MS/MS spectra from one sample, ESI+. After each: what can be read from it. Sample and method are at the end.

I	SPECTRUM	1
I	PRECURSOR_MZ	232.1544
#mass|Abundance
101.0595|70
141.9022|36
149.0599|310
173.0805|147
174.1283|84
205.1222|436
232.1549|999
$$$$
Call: Best ion formula, uncertain: C11H22NO4+. This scan alone may not settle the call. tR 3.9 min.

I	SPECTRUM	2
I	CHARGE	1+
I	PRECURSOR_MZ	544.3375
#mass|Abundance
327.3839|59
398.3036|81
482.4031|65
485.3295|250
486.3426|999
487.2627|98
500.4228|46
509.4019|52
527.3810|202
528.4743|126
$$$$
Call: Best ion formula, uncertain: C26H52NNaO7P+. tR 20.6 min.

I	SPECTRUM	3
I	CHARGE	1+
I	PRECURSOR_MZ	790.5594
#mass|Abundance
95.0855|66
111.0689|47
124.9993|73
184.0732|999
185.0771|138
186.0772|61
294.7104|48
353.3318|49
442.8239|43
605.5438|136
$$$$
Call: Likely formula C42H80NO10P ([M+H]+, ion C42H81NO10P+). Likely class: Glycerophospholipids. Confidence 0.89. tR 33.9 min.
Peak assignments: 184.0732 C5H15NO4P+; 124.9993 C2H6O4P+; 95.0855 C7H11+

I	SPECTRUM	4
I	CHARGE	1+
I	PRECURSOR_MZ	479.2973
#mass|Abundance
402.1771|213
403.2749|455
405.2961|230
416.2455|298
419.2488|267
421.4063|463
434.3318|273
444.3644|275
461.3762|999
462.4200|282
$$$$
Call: Losses from the precursor: C2H2O3 to 405.2961. Formula: undetermined. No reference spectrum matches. tR 5.1 min.

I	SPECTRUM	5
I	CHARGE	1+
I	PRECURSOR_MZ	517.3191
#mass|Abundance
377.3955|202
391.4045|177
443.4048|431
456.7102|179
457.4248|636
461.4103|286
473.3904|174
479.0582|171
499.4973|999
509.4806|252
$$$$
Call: Formula: undetermined. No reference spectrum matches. tR 26.8 min.

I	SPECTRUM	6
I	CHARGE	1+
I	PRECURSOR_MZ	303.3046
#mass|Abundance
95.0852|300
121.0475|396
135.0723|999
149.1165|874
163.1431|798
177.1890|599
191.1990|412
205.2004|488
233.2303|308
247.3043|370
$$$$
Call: The ion is C22H39+. This scan alone may not settle the call. Some main peaks are unassigned, so the spectrum may be mixed. tR 37.5 min.

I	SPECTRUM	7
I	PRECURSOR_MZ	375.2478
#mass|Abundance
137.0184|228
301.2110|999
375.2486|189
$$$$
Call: Formula candidates: C18H35N2O6+ (score 0.08, explains 63%). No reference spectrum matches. tR 24.7 min.

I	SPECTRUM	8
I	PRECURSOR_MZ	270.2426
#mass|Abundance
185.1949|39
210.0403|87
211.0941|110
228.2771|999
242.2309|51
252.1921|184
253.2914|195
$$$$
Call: Best ion formula, uncertain: C16H32NO2+. Some main peaks are unassigned, so the spectrum may be mixed. tR 26.6 min.

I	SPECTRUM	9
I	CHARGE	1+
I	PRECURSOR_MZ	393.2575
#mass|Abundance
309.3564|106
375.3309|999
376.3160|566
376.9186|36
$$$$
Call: Best ion formula, uncertain: C21H34N3O4+. What was isolated is the M+1 isotope of that ion. tR 11.9 min.

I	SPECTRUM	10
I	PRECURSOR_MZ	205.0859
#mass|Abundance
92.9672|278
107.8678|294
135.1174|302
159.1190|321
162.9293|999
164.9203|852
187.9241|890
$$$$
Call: Likely inorganic or metal-containing ion. Confidence 0.80. tR 33.5 min.

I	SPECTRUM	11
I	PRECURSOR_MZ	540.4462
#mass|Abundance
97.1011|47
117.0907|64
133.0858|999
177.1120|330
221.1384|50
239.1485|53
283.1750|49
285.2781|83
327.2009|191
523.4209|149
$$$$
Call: Tentatively CCCCCCCCCCCCCCOCCOCCOCCOCCOCCOCCOCCO or a related isomer (C28H58O8, [M+NH4]+). Likely class: Organooxygen compounds. Confidence 0.54. tR 22.9 min.
Peak assignments: 523.4209 C28H59O8+ (NH3 lost); 327.2009 C14H31O8+; 285.2781 C18H37O2+; 283.1750 C12H27O7+; 239.1485 C10H23O6+; 117.0907 C6H13O2+; 97.1011 C7H13+
Candidates for C28H58O8 [M+NH4]+, with the chance of each: CCCCCCCCCCCCCCOCCOCCOCCOCCOCCOCCOCCO: 0.54; not listed: 0.46

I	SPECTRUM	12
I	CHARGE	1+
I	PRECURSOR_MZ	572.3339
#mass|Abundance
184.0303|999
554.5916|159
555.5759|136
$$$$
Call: Formula candidates: C29H51NO8P+ (score 0.15, explains 41%). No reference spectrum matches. tR 16.8 min.

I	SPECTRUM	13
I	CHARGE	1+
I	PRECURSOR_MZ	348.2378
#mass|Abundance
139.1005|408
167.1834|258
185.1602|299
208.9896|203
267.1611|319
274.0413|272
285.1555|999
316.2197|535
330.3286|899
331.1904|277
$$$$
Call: Best ion formula, uncertain: C17H34NO6+. Some main peaks are unassigned, so the spectrum may be mixed. tR 3.3 min.

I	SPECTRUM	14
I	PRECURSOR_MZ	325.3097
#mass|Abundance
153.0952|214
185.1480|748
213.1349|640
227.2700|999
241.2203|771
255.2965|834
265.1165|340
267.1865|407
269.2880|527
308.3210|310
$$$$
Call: Best ion formula, uncertain: C21H41O2+. This scan alone may not settle the call. Some main peaks are unassigned, so the spectrum may be mixed. tR 39.8 min.

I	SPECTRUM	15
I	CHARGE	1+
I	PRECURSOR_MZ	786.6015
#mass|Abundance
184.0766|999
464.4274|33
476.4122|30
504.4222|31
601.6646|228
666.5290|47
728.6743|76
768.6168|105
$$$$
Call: Best ion formula, uncertain: C44H85NO8P+. tR 42.6 min.

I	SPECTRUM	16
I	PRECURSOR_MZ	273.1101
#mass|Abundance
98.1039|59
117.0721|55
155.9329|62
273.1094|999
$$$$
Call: The ion is C14H18NaO4+. Another ion of the same compound would help confirm this. tR 3.4 min.

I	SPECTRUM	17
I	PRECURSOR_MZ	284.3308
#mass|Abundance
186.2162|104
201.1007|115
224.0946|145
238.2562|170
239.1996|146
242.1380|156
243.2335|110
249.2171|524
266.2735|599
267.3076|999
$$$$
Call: Best ion formula, uncertain: C19H42N+. Some main peaks are unassigned, so the spectrum may be mixed. tR 24.8 min.

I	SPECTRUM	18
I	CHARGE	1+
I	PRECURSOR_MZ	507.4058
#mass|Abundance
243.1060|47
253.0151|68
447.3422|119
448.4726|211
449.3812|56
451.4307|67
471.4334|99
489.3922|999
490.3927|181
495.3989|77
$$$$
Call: Formula candidates: C31H55O5+ (score 0.40, explains 21%). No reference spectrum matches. tR 45.3 min.

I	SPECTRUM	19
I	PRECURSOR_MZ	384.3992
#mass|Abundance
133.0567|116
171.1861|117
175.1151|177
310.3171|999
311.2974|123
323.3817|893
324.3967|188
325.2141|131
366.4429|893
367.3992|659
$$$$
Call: Fragments with one fitting formula: 171.1861 C10H23N2+. Formula: undetermined. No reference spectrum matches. tR 40.4 min.

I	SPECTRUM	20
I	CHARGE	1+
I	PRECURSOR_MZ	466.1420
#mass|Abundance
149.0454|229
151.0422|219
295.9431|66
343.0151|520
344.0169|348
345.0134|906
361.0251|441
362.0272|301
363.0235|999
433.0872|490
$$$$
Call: Fragments with one fitting formula: 149.0454 C6H5N4O+. Formula: undetermined. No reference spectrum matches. tR 50.0 min.

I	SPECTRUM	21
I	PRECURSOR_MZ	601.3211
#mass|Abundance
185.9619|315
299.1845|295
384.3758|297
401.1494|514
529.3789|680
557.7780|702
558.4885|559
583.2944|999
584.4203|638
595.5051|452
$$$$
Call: The ion is C30H49O12+. This scan alone may not settle the call. Some main peaks are unassigned, so the spectrum may be mixed. tR 9.4 min.

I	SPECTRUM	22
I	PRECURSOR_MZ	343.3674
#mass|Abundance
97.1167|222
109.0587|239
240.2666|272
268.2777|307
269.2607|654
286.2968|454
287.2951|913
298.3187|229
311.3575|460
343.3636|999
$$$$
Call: Formula: undetermined. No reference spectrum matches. tR 30.6 min.

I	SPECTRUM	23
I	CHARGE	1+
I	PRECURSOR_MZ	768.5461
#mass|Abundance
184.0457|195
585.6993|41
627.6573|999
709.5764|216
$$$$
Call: Best ion formula, uncertain: C43H77NO8P+. What was isolated is the M+2 isotope of that ion. tR 56.3 min.

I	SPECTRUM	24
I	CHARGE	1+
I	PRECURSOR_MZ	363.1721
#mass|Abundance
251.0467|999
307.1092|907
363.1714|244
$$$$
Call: Best ion formula, uncertain: C20H28O4P+. Likely class: Organic phosphoric acids and derivatives. Confidence 0.57. tR 16.1 min.
Peak assignments: 363.1714 precursor; 307.1092 C16H20O4P+ (C4H8 lost); 251.0467 C12H12O4P+
Candidates for C20H27O4P [M+H]+, with the chance of each: 2-Ethylhexyl diphenyl phosphate, CCCCC(CC)COP(=O)(Oc1ccccc1)Oc1ccccc1: 0.41; bis(4-tert-butylphenyl) hydrogen phosphate, CC(C)(C)c1ccc(OP(=O)(O)Oc2ccc(C(C)(C)C)cc2)cc1: 0.04; not listed: 0.55

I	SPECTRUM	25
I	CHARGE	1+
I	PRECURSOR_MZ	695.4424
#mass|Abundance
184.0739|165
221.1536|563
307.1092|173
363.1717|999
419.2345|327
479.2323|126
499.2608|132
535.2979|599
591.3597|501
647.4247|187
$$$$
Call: Formula: undetermined. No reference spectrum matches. tR 48.7 min.

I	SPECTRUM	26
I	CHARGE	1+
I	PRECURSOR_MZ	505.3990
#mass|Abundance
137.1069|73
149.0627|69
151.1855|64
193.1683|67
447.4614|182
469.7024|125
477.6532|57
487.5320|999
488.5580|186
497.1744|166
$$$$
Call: Best ion formula, uncertain: C30H53N2O4+. This scan alone may not settle the call. Some main peaks are unassigned, so the spectrum may be mixed. tR 60.0 min.

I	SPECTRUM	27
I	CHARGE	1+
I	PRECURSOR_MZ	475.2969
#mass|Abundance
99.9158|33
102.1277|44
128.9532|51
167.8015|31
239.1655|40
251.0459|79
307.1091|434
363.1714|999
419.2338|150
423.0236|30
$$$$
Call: Likely formula C28H43O4P ([M+H]+, ion C28H44O4P+). Likely class: Organic phosphoric acids and derivatives. This scan alone may not settle the call. Confidence 0.92. tR 17.8 min.
Peak assignments: 419.2338 C24H36O4P+ (C4H8 lost); 363.1714 C20H28O4P+; 307.1091 C16H20O4P+; 251.0459 C12H12O4P+
Candidates for C28H43O4P [M+H]+, with the chance of each: bis(2,4-ditert-butylphenyl) hydrogen phosphate, CC(C)(C)c1ccc(OP(=O)(O)Oc2ccc(C(C)(C)C)cc2C(C)(C)C)c(C(C)(C)C)c1: 0.34; bis(4-tert-butylphenyl) 2-ethylhexyl phosphate, CCCCC(CC)COP(=O)(Oc1ccc(C(C)(C)C)cc1)Oc1ccc(C(C)(C)C)cc1: 0.09; CC(C)(C)CC(C)(C)c1ccc(OP(=O)(O)Oc2ccc(C(C)(C)CC(C)(C)C)cc2)cc1: 0.05; not listed: 0.52

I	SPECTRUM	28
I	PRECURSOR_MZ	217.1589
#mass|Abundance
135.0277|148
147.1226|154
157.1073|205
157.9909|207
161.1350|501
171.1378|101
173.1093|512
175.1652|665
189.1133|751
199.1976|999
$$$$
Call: The ion is C15H21O+. This scan alone may not settle the call. Some main peaks are unassigned, so the spectrum may be mixed. tR 12.0 min.

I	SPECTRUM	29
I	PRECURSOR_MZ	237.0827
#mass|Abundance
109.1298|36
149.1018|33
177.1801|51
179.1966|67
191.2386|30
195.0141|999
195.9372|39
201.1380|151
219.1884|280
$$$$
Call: Likely calcium adduct ion: CaC8H21O3S+. This scan alone may not settle the call. Confidence 0.91. tR 25.8 min.

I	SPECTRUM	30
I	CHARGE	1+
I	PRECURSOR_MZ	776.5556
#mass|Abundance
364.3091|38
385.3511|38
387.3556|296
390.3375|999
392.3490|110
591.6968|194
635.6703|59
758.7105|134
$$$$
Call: The ion is C45H79NO7P+. Likely class: Glycerophospholipids. This scan alone may not settle the call. Confidence 0.97. tR 57.5 min.
Peak assignments: 390.3375 C25H44NO2+

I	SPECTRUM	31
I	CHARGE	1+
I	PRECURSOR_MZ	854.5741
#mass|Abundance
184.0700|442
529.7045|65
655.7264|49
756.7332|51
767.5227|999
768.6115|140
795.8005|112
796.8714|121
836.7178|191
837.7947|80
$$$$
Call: Best ion formula, uncertain: C43H85NO13P+. Another ion of the same compound would help confirm this. tR 48.8 min.

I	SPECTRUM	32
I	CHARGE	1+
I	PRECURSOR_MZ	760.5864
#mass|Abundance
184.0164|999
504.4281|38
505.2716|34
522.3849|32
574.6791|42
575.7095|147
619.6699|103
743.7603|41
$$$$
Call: Best ion formula, uncertain: C42H83NO8P+. Confidence 0.51. tR 42.1 min.
Peak assignments: 184.0164 C7H7NO3P+

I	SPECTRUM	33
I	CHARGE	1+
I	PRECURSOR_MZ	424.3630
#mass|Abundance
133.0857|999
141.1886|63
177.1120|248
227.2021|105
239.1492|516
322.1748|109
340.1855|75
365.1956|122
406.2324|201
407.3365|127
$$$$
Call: Best ion formula, uncertain: C22H50NO6+. Another ion of the same compound would help confirm this. Confidence 0.58. tR 17.7 min.
Peak assignments: 407.3365 C22H47O6+ (NH3 lost); 239.1492 C10H23O6+

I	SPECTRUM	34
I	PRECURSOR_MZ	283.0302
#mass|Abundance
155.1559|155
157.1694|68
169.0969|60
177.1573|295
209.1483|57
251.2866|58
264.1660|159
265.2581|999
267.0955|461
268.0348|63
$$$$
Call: Formula: undetermined. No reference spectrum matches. tR 55.4 min.

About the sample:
Source: Homo sapiens
MS platform: LTQ Orbitrap Velos
Study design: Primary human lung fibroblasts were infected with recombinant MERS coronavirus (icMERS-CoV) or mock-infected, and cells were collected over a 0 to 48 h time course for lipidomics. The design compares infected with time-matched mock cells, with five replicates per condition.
This injection: material: primary lung fibroblasts; treatment: icMERS-CoV infection; time: 24 h; method: lipidomics LC-MS/MS, positive mode, HSS T3, LTQ Orbitrap Velos
Data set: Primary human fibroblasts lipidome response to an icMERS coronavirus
